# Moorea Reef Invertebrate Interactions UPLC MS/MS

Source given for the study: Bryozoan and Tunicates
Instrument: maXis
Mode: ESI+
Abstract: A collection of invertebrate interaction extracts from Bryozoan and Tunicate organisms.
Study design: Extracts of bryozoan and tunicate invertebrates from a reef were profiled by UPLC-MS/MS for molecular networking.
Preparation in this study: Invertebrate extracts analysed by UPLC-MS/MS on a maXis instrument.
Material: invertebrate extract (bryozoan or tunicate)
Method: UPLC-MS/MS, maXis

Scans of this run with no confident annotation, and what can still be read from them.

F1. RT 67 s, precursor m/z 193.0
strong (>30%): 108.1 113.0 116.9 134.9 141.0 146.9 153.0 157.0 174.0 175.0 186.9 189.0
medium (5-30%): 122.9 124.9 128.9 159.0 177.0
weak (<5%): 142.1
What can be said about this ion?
Reads as inorganic or metal-containing ion. (p = 0.65)

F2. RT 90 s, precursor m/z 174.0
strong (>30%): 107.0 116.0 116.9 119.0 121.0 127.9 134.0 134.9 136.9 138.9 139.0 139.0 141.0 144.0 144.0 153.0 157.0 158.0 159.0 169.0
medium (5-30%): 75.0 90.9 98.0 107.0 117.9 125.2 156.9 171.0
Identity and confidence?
Reads as inorganic or metal-containing ion. (p = 0.65)

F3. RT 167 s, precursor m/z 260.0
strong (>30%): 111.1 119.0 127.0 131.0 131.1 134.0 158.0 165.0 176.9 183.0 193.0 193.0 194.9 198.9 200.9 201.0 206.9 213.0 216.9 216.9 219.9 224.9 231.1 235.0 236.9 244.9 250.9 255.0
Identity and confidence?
Reads as inorganic or metal-containing ion. (p = 0.65)

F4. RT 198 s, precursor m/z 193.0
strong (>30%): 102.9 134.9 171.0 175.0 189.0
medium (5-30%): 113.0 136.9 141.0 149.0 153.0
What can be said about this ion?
Reads as inorganic or metal-containing ion. (p = 0.65)

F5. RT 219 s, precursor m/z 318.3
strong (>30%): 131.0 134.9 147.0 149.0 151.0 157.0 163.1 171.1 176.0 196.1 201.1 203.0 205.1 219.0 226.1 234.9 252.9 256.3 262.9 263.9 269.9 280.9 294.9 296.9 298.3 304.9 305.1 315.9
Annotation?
Tentative composition C18H40NO3+. A better scan would help confirm this.

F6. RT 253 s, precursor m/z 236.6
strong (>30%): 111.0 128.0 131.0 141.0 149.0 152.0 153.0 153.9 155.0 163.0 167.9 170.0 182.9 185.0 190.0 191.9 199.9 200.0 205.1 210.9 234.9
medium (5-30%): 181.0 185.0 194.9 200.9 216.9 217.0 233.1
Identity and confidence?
Reads as inorganic or metal-containing ion. (p = 0.65)

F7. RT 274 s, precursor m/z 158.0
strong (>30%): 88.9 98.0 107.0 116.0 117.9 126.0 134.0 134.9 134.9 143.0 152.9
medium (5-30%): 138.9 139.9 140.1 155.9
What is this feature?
Reads as inorganic or metal-containing ion. (p = 0.65)

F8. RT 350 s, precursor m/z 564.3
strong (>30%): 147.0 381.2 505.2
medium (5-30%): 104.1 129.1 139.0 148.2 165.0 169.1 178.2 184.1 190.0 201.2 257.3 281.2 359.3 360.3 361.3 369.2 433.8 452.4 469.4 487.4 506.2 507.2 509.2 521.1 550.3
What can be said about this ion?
Likely the lipid LPC 20:5 (C28H48NO7P, [M+Na]+). (p = 0.80)
